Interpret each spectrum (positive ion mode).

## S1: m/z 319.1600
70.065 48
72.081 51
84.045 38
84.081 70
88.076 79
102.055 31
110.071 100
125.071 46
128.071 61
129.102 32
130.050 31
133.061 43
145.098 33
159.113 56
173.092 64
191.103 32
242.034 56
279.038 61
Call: Fragments with one fitting formula: 130.050 C5H8NO3+, 102.055 C4H8NO2+, 88.076 C4H10NO+, 84.081 C5H10N+, 84.045 C4H6NO+, 72.081 C4H10N+, 70.065 C4H8N+. Retention 0.3 min.

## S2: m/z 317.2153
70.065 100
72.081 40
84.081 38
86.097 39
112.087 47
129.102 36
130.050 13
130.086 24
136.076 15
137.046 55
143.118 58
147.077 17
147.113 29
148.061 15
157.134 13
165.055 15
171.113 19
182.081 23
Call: Fragments with one fitting formula: 147.113 C6H15N2O2+, 86.097 C5H12N+, 84.081 C5H10N+, 72.081 C4H10N+, 70.065 C4H8N+. Retention 0.4 min.

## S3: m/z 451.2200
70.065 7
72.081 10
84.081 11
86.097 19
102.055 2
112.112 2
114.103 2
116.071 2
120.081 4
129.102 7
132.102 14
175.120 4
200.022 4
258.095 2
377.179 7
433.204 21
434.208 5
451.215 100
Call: Fragments with one fitting formula: 120.081 C8H10N+, 116.071 C5H10NO2+, 112.112 C7H14N+, 102.055 C4H8NO2+, 86.097 C5H12N+, 84.081 C5H10N+, 72.081 C4H10N+, 70.065 C4H8N+. Retention 0.4 min.

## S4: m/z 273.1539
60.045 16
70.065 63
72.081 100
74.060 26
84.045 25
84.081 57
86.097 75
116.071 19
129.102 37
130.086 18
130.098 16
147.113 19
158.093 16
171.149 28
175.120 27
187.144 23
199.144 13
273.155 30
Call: Tentative composition C11H21N4O4+. Estimated probability 0.66. Retention 0.4 min.
Assigned peaks: 273.155: C11H21N4O4+ (precursor); 199.144: C10H19N2O2+ (loss of CH2N2O2); 187.144: C9H19N2O2+ (loss of C2H2N2O2); 175.120: C6H15N4O2+ (loss of C5H6O2); 171.149: C9H19N2O+ (loss of C2H2N2O3); 158.093: C6H12N3O2+ (loss of C5H9NO2); 147.113: C6H15N2O2+ (loss of C5H6N2O2); 130.098: C5H12N3O+ (loss of C6H9NO3); 130.086: C6H12NO2+ (loss of C5H9N3O2); 129.102: C6H13N2O+ (loss of C5H8N2O3); 116.071: C5H10NO2+ (loss of C6H11N3O2); 86.097: C5H12N+ (loss of C6H9N3O4); 84.081: C5H10N+ (loss of C6H11N3O4); 84.045: C4H6NO+ (loss of C7H15N3O3); 74.060: C3H8NO+ (loss of C8H13N3O3); 72.081: C4H10N+; 70.065: C4H8N+; 60.045: C2H6NO+

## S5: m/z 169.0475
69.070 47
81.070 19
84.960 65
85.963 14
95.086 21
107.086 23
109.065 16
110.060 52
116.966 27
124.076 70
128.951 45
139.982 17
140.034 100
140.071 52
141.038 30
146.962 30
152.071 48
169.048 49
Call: Tentative composition C6H10NaO4+. This spectrum alone may not be enough to confirm it. Much of the strong signal is not assigned to this ion. Retention 0.8 min.

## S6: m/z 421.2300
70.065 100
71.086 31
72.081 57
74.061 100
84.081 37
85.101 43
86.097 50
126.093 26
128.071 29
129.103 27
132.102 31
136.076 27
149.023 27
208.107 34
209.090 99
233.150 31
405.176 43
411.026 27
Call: Tentative composition C17H33N4O8+. This ion alone may not settle the call. Estimated probability 0.68. Retention 1.0 min.
Assigned peaks: 233.150: C10H21N2O4+ (loss of C7H12N2O4); 149.023: C8H5O3+; 136.076: C8H10NO+; 132.102: C6H14NO2+; 129.103: C6H13N2O+; 128.071: C6H10NO2+; 86.097: C5H12N+; 85.101: C6H13+; 84.081: C5H10N+; 74.061: C3H8NO+; 72.081: C4H10N+; 71.086: C5H11+; 70.065: C4H8N+

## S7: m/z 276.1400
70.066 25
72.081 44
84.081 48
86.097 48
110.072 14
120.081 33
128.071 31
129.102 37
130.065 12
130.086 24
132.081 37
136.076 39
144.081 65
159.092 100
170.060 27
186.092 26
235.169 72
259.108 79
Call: Fragments with one fitting formula: 144.081 C10H10N+, 132.081 C9H10N+, 130.065 C9H8N+, 120.081 C8H10N+, 86.097 C5H12N+, 84.081 C5H10N+, 72.081 C4H10N+, 70.066 C4H8N+. Retention 1.2 min.

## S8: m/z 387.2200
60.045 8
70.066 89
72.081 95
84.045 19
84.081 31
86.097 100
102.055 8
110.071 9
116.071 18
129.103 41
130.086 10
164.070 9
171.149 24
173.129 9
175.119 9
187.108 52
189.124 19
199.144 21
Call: Fragments with one fitting formula: 129.103 C6H13N2O+, 116.071 C5H10NO2+, 102.055 C4H8NO2+, 86.097 C5H12N+, 84.081 C5H10N+, 84.045 C4H6NO+, 72.081 C4H10N+, 70.066 C4H8N+, 60.045 C2H6NO+. Retention 1.4 min.

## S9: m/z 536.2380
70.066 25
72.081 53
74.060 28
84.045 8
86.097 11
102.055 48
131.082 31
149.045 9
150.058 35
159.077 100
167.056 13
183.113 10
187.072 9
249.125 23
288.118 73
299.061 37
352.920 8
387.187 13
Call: Tentative composition C21H38N5O9S+. Estimated probability 0.55. Retention 1.5 min.
Chance of each structure for C21H37N5O9S [M+H]+: CSCCC(NC(=O)C(NC(=O)C(CCC(=O)O)NC(=O)C(C)NC(=O)C(N)CO)C(C)C)C(=O)O (in silico): 0.10; not listed: 0.90
Assigned peaks: 299.061: C10H11N4O7+; 187.072: C7H11N2O4+; 183.113: C9H15N2O2+; 159.077: C6H11N2O3+; 150.058: C5H12NO2S+; 149.045: C5H9O5+; 131.082: C5H11N2O2+; 102.055: C4H8NO2+; 86.097: C5H12N+; 84.045: C4H6NO+; 74.060: C3H8NO+; 72.081: C4H10N+; 70.066: C4H8N+

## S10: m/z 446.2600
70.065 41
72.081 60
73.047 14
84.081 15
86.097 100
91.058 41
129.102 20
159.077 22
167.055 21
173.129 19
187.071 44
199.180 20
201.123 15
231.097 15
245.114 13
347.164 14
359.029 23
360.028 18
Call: Fragments with one fitting formula: 86.097 C5H12N+, 84.081 C5H10N+, 72.081 C4H10N+, 70.065 C4H8N+. Retention 1.5 min.

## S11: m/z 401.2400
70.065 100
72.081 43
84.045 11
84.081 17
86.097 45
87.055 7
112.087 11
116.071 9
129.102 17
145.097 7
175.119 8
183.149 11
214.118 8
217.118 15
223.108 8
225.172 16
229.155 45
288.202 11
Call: Ion C18H33N4O6+, likely [M+H]+ of C18H32N4O6; structure open. Estimated probability 0.72. Retention 1.6 min.
Assigned peaks: 229.155: C11H21N2O3+ (loss of C7H12N2O3); 225.172: C11H21N4O+ (loss of C7H12O5); 223.108: C11H15N2O3+ (loss of C7H18N2O3); 217.118: C9H17N2O4+ (loss of C9H16N2O2); 214.118: C9H16N3O3+ (loss of C9H17NO3); 183.149: C10H19N2O+; 175.119: C6H15N4O2+; 145.097: C6H13N2O2+; 129.102: C6H13N2O+; 116.071: C5H10NO2+; 112.087: C5H10N3+; 87.055: C3H7N2O+; 86.097: C5H12N+; 84.081: C5H10N+; 84.045: C4H6NO+; 72.081: C4H10N+; 70.065: C4H8N+

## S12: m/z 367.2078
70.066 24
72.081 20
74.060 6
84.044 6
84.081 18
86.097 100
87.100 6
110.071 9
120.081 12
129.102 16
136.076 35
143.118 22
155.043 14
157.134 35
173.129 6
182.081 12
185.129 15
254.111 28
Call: Fragments with one fitting formula: 120.081 C8H10N+, 86.097 C5H12N+, 84.081 C5H10N+, 84.044 C4H6NO+, 74.060 C3H8NO+, 72.081 C4H10N+, 70.066 C4H8N+. Ranked ion formulas (unconfirmed): C15H31N2O8+ (93% of fragment height). Retention 1.8 min.

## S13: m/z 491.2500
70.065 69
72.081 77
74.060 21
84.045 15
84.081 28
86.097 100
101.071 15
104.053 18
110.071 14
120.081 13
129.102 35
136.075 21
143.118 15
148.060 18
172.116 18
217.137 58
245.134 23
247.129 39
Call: Tentative composition C24H35N4O7+. Estimated probability 0.67. Retention 2.0 min.
Assigned peaks: 247.129: C10H19N2O5+; 245.134: C19H17+; 148.060: C5H10NO4+; 143.118: C7H15N2O+; 136.075: C8H10NO+; 129.102: C6H13N2O+; 120.081: C8H10N+; 110.071: C5H8N3+; 101.071: C4H9N2O+; 86.097: C5H12N+; 84.081: C5H10N+; 84.045: C4H6NO+; 74.060: C3H8NO+; 72.081: C4H10N+; 70.065: C4H8N+

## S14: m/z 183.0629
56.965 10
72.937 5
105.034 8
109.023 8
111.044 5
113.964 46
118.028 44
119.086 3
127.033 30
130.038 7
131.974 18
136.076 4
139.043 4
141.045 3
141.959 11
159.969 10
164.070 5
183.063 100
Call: Unassigned. Retention 2.0 min.

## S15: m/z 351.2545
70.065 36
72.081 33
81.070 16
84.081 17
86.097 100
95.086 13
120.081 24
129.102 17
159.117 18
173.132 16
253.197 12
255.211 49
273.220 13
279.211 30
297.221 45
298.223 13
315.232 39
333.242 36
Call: Mass differences fit 2 H2O to 315.232. Fragments with one fitting formula: 159.117 C12H15+, 120.081 C8H10N+, 95.086 C7H11+, 86.097 C5H12N+, 84.081 C5H10N+, 81.070 C6H9+, 72.081 C4H10N+, 70.065 C4H8N+. Ranked ion formulas (unconfirmed): C22H31N4+ (80% of fragment height). Retention 2.2 min.

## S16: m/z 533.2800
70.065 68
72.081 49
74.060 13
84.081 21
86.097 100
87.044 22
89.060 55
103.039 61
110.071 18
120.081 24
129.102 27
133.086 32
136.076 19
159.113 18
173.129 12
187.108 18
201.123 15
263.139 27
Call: Fragments with one fitting formula: 120.081 C8H10N+, 103.039 C4H7O3+, 89.060 C4H9O2+, 87.044 C4H7O2+, 86.097 C5H12N+, 84.081 C5H10N+, 74.060 C3H8NO+, 72.081 C4H10N+, 70.065 C4H8N+. Retention 2.4 min.

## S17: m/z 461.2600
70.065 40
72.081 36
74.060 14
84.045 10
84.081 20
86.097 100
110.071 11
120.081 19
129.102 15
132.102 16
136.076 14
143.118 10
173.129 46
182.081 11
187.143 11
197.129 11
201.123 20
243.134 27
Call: Ion C20H37N4O8+, likely [M+H]+ of C20H36N4O8; structure open. This scan alone may not settle the call. Estimated probability 0.89. Retention 2.4 min.
Assigned peaks: 243.134: C11H19N2O4+; 201.123: C9H17N2O3+; 197.129: C10H17N2O2+; 187.143: C9H19N2O2+; 182.081: C9H12NO3+; 173.129: C8H17N2O2+; 143.118: C7H15N2O+; 136.076: C8H10NO+; 132.102: C6H14NO2+; 129.102: C6H13N2O+; 120.081: C8H10N+; 110.071: C5H8N3+; 86.097: C5H12N+; 84.081: C5H10N+; 84.045: C4H6NO+; 74.060: C3H8NO+; 72.081: C4H10N+; 70.065: C4H8N+

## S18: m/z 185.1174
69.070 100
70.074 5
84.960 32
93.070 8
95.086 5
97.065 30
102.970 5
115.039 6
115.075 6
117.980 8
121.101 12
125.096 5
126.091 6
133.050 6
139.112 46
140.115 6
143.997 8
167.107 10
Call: Ion C10H17O3+, likely [M+H]+ of C10H16O3; structure open. Estimated probability 0.71. Retention 2.4 min.
Assigned peaks: 167.107: C10H15O2+ (loss of H2O); 139.112: C9H15O+ (loss of CH2O2); 125.096: C8H13O+ (loss of C2H4O2); 121.101: C9H13+ (loss of CH2O2 + H2O); 115.075: C6H11O2+ (loss of C4H6O); 115.039: C5H7O3+ (loss of C5H10); 97.065: C6H9O+ (loss of C4H8O2); 95.086: C7H11+ (loss of C3H6O3); 93.070: C7H9+ (loss of C3H8O3); 69.070: C5H9+ (loss of C5H8O3)

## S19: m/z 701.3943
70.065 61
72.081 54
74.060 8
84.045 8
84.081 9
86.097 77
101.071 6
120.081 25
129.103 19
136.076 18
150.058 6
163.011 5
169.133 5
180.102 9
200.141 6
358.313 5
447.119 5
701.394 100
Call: Fragments with one fitting formula: 120.081 C8H10N+, 101.071 C4H9N2O+, 86.097 C5H12N+, 84.081 C5H10N+, 84.045 C4H6NO+, 74.060 C3H8NO+, 72.081 C4H10N+, 70.065 C4H8N+. Retention 2.7 min.

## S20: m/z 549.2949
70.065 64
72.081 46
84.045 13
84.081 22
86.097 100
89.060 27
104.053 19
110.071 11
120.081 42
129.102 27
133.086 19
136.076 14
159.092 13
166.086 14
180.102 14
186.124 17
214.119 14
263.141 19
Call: Fragments with one fitting formula: 159.092 C10H11N2+, 120.081 C8H10N+, 89.060 C4H9O2+, 86.097 C5H12N+, 84.081 C5H10N+, 84.045 C4H6NO+, 72.081 C4H10N+, 70.065 C4H8N+. Retention 2.7 min.

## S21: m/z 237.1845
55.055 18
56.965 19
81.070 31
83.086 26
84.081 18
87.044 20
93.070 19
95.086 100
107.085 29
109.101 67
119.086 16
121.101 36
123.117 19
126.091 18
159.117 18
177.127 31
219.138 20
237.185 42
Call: Fragments with one fitting formula: 123.117 C9H15+, 121.101 C9H13+, 119.086 C9H11+, 109.101 C8H13+, 107.085 C8H11+, 95.086 C7H11+, 93.070 C7H9+, 87.044 C4H7O2+, 83.086 C6H11+, 81.070 C6H9+, 55.055 C4H7+. Retention 2.8 min.

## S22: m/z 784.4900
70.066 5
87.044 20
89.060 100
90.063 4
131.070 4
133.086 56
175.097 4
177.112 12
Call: Likely HO-PEG17-OH, OCCOCCOCCOCCOCCOCCOCCOCCOCCOCCOCCOCCOCCOCCOCCOCCOCCO (C34H70O18, [M+NH4]+). Estimated probability 0.87. Retention 2.8 min.
Chance of each structure for C34H70O18 [M+NH4]+: HO-PEG17-OH, OCCOCCOCCOCCOCCOCCOCCOCCOCCOCCOCCOCCOCCOCCOCCOCCOCCO: 0.87; not listed: 0.13
Assigned peaks: 177.112: C8H17O4+; 133.086: C6H13O3+; 131.070: C6H11O3+; 89.060: C4H9O2+; 87.044: C4H7O2+

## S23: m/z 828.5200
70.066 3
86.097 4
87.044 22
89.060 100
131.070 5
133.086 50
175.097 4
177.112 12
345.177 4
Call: Likely OCCOCCOCCOCCOCCOCCOCCOCCOCCOCCOCCOCCOCCOCCOCCOCCOCCOCCO (C36H74O19, [M+NH4]+). Likely class: Organooxygen compounds. Estimated probability 0.70. Retention 2.8 min.
Chance of each structure for C36H74O19 [M+NH4]+: OCCOCCOCCOCCOCCOCCOCCOCCOCCOCCOCCOCCOCCOCCOCCOCCOCCOCCO: 0.70; not listed: 0.30
Assigned peaks: 345.177: C13H29O10+; 177.112: C8H17O4+; 133.086: C6H13O3+; 131.070: C6H11O3+; 89.060: C4H9O2+; 87.044: C4H7O2+

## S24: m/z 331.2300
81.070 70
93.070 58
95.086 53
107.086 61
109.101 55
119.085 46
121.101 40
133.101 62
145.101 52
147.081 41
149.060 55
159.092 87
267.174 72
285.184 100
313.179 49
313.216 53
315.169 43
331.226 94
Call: Fragments with one fitting formula: 121.101 C9H13+, 119.085 C9H11+, 109.101 C8H13+, 107.086 C8H11+, 95.086 C7H11+, 93.070 C7H9+, 81.070 C6H9+. Retention 3.0 min.

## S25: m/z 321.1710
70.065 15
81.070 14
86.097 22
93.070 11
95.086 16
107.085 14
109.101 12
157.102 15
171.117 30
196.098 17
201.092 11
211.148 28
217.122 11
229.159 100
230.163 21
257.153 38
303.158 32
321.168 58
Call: Fragments with one fitting formula: 171.117 C13H15+, 157.102 C12H13+, 109.101 C8H13+, 107.085 C8H11+, 95.086 C7H11+, 93.070 C7H9+, 86.097 C5H12N+, 81.070 C6H9+, 70.065 C4H8N+. Retention 3.0 min.

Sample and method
Source: Rattus norvegicus
Acquired on: Q Exactive
Sample: material: feces
Data set: ONR RatStudy
